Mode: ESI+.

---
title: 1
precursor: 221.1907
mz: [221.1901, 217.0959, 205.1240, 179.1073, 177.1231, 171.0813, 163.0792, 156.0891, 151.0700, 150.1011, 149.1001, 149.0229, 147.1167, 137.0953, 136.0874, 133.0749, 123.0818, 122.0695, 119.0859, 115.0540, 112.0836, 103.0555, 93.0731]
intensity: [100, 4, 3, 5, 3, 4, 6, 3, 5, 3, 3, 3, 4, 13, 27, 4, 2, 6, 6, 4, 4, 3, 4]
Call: Tentative composition C15H25O+. Eluted at 5.2 min.

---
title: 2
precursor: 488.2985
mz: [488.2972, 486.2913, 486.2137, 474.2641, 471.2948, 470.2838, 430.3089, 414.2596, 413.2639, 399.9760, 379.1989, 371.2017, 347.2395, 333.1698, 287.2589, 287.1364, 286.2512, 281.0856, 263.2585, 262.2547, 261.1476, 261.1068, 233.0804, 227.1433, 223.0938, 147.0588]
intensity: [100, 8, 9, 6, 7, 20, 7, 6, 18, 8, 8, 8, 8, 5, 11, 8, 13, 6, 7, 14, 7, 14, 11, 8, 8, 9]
ion: [null, null, null, null, null, null, null, "C23H37NNaO4+", "C24H38NaO4+", null, null, null, "C25H31O+", null, "C17H35O3+", null, null, null, null, "C18H32N+", null, null, null, "C16H19O+", "C10H16NaO4+", null]
Call: Tentative composition C26H43NNaO6+. Eluted at 5.4 min.

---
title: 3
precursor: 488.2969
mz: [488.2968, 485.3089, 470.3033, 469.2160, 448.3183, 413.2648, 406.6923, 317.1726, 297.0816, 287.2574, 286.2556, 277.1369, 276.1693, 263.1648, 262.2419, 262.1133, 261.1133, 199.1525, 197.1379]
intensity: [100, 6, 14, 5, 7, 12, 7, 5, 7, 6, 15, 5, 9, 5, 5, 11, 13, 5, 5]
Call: Ion formula C26H43NNaO6+; adduct and structure open. A better scan would help confirm this. Eluted at 5.4 min.

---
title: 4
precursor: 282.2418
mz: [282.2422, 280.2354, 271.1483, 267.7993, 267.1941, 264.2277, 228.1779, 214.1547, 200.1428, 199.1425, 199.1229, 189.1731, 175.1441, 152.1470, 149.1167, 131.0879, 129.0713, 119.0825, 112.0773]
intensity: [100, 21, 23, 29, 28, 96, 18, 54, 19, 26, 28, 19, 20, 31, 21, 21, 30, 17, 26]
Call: Ion formula C17H32NO2+; adduct and structure open. A better scan would help confirm this. Much of the strong signal is not assigned to this ion. Eluted at 5.4 min.

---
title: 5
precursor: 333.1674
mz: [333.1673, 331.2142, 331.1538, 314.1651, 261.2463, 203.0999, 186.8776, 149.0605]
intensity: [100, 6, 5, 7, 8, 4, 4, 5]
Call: Tentative composition C17H26NaO5+. A better scan would help confirm this. Eluted at 5.5 min.

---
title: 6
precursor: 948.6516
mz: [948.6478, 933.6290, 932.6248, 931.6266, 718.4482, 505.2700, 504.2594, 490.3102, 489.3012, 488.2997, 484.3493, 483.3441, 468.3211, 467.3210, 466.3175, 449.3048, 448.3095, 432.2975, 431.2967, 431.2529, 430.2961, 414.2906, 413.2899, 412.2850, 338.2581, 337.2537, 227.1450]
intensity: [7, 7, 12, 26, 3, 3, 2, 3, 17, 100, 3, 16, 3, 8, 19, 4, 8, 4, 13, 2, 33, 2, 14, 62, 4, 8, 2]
ion: ["C52H90N3O12+ (precursor)", null, "C51H86N3O12+", "C52H87N2O12+", null, null, null, null, null, null, null, null, null, null, "C26H44NO6+", null, null, null, null, null, "C26H40NO4+", null, null, "C26H38NO3+", "C22H32N3+", "C24H33O+", null]
Call: [2M+NH4]+ of C26H43NO6; a weak lead is glycocholic acid, CC(CCC(=O)NCC(=O)O)C1CCC2C3C(O)CC4CC(O)CCC4(C)C3CC(O)C12C or something close to it. This ion alone may not settle the call. Eluted at 5.6 min.

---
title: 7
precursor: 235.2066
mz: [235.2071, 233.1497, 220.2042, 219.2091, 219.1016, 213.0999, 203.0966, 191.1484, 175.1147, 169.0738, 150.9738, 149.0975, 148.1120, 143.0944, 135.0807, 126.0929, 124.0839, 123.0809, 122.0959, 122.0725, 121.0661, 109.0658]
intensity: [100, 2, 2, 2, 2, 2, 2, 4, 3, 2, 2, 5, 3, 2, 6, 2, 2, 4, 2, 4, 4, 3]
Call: Tentative composition C16H27O+. A better scan would help confirm this. Eluted at 6.0 min.

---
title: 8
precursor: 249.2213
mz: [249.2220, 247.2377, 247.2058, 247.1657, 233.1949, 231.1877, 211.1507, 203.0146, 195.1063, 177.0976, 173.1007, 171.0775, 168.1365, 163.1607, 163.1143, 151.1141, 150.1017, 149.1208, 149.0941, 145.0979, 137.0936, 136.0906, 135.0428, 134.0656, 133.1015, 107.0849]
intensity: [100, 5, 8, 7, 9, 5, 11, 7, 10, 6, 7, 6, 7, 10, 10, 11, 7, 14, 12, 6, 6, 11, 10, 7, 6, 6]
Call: Tentative composition C17H29O+. A better scan would help confirm this. Eluted at 6.1 min.

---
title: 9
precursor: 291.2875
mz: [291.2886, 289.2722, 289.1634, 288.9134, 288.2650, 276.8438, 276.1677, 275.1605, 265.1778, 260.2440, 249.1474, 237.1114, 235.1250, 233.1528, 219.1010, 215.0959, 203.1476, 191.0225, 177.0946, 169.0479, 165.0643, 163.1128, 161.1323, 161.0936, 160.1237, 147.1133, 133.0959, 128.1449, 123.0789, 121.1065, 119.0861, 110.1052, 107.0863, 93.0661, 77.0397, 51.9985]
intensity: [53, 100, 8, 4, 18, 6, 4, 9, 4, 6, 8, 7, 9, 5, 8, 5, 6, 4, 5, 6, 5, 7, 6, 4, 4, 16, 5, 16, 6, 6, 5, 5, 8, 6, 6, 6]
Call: Small ions: 77.0397 C6H5+. Eluted at 6.1 min.

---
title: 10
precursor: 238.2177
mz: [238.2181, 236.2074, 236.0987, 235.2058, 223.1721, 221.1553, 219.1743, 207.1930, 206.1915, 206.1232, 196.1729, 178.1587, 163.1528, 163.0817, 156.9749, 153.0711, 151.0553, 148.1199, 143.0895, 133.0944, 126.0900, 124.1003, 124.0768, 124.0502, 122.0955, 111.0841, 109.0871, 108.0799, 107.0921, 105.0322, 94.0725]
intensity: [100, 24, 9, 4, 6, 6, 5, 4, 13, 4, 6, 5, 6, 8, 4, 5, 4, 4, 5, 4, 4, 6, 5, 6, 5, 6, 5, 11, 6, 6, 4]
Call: Tentative composition C15H28NO+. A better scan would help confirm this. Eluted at 6.2 min.

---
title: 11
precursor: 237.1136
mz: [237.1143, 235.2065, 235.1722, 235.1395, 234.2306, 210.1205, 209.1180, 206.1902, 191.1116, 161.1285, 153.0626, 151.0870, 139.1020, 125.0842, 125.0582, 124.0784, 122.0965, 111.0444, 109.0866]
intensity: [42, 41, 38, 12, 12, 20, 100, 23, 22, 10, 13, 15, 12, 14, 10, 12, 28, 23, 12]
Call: Tentative composition C13H17O4+. A better scan would help confirm this. Eluted at 6.3 min.

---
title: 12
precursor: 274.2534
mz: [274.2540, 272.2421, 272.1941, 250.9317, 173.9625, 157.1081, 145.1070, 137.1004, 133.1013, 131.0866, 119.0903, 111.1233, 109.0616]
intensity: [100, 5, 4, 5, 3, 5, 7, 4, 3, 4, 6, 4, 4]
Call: Tentative composition C19H32N+. A better scan would help confirm this. Eluted at 6.3 min.

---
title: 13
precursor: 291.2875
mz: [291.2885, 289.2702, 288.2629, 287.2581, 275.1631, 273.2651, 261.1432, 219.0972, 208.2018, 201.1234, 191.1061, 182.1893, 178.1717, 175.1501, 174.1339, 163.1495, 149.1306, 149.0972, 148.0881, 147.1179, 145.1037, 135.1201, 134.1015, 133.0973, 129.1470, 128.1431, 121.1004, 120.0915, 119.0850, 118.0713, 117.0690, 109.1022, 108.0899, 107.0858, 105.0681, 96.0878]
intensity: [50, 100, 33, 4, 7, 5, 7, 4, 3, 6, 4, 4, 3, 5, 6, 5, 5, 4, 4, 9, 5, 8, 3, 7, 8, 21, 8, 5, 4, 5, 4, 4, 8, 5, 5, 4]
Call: No annotation. Eluted at 6.4 min.

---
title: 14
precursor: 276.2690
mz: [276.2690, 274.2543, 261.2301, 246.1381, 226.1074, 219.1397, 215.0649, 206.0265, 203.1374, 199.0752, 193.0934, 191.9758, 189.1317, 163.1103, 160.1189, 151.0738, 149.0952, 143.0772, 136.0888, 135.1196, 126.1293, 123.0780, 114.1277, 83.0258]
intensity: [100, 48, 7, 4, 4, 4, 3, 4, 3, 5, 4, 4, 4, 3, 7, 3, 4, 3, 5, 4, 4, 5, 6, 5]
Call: Small ions: 126.1293 C8H16N+, 114.1277 C7H16N+. Tentative formulas, best first: C19H34N+ 0.11. Eluted at 6.5 min.

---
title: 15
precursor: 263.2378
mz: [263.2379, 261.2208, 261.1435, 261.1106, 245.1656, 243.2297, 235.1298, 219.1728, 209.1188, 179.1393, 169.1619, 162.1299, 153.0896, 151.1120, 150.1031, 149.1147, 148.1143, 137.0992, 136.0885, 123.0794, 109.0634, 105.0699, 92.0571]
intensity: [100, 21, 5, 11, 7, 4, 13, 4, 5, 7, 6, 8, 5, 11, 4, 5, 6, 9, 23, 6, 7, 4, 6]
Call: Tentative composition C18H31O+. A better scan would help confirm this. Eluted at 6.6 min.

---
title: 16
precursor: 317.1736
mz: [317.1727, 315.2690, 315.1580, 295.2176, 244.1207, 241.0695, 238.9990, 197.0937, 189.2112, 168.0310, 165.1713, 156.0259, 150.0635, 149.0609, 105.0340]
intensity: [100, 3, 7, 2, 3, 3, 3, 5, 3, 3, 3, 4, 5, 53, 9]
ion: ["C17H26NaO4+ (precursor)", null, null, null, null, null, null, "C12H14NaO+", null, null, null, null, null, "C9H9O2+", "C7H5O+"]
Call: Tentative composition C17H26NaO4+. Eluted at 6.6 min.

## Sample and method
Organism: Tunicata
Acquired on: Bruker Maxis qTOF
Preparation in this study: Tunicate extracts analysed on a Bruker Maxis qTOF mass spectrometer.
Setting: South Africa marine collection
Method: Bruker Maxis qTOF
Material: tunicate extract
Project: South African Tunicate Collection
MassIVE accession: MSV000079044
